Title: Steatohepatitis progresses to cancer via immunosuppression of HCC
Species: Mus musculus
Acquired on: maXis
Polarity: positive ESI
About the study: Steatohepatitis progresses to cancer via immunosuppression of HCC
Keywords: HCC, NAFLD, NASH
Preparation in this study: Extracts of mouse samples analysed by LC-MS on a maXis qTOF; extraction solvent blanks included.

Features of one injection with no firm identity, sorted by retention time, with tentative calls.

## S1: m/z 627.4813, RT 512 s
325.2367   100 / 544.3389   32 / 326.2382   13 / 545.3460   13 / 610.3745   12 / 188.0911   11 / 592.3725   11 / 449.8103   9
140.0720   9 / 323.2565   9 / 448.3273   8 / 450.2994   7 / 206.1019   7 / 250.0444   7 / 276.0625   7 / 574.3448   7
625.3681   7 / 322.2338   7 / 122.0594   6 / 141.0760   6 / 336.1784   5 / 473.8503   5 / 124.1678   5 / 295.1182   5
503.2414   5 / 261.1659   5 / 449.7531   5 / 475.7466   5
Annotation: The ion is C34H68NaO8+. This scan alone may not settle the call.

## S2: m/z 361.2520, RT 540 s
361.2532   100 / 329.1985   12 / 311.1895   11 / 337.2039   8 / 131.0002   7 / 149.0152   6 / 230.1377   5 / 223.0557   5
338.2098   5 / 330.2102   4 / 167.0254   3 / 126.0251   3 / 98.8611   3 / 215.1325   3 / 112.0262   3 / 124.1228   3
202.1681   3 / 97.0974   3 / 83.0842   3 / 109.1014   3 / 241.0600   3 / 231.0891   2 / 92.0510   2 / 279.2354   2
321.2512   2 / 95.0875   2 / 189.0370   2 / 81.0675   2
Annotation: Neutral losses: CH5N to 330.2102. Low-mass fragments fit 95.0875 C7H11+, 83.0842 C6H11+.

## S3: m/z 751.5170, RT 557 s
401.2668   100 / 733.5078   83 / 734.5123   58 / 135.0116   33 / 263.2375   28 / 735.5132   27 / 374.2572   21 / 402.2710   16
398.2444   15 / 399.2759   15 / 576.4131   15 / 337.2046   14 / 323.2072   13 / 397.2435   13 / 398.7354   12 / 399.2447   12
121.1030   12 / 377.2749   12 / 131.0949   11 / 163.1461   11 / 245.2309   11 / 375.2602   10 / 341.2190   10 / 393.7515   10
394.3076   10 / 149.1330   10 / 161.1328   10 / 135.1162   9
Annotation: Neutral losses: H2O to 733.5078. Low-mass fragments fit 121.1030 C9H13+. Formula candidates: C41H71N2O10+ (score 0.27, explains 90%).

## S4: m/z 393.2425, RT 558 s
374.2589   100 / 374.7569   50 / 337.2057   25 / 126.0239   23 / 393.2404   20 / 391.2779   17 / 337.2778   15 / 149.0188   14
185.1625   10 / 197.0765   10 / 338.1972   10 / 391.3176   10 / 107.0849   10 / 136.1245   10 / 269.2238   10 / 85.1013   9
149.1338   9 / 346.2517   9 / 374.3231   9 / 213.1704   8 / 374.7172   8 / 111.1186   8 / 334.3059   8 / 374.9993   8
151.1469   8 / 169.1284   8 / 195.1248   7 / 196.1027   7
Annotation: Low-mass fragments fit 149.1338 C11H17+, 111.1186 C8H15+, 85.1013 C6H13+.

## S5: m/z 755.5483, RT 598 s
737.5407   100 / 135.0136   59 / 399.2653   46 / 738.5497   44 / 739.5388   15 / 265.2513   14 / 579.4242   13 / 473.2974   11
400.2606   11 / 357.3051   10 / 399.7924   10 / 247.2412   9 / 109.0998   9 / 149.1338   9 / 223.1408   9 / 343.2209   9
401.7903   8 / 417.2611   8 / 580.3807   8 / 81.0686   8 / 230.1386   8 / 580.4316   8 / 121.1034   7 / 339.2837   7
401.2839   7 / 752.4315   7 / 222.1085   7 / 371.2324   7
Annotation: Neutral losses: H2O to 737.5407. Low-mass fragments fit 149.1338 C11H17+, 121.1034 C9H13+. Formula candidates: C47H71N4O4+ (score 0.15, explains 92%).

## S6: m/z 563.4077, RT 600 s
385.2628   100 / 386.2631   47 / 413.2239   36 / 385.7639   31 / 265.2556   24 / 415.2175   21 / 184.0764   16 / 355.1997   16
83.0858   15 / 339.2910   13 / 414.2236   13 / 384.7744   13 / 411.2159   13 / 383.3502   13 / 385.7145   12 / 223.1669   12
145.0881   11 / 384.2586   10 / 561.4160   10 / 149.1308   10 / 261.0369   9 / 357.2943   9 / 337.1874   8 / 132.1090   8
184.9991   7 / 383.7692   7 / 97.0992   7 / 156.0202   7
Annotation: Low-mass fragments fit 83.0858 C6H11+.

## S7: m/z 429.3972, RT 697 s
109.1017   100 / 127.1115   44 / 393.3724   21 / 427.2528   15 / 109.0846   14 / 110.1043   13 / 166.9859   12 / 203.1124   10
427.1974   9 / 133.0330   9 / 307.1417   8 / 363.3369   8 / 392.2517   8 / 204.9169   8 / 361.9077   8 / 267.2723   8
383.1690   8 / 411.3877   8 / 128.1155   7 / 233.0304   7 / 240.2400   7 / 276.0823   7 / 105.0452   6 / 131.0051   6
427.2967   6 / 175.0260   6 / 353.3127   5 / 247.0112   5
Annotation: Ion formula probably C26H53O4+.
Assigned peaks: 109.1017 C8H13+; 127.1115 C8H15O+; 267.2723 C18H35O+; 393.3724 C26H49O2+; 411.3877 C26H51O3+
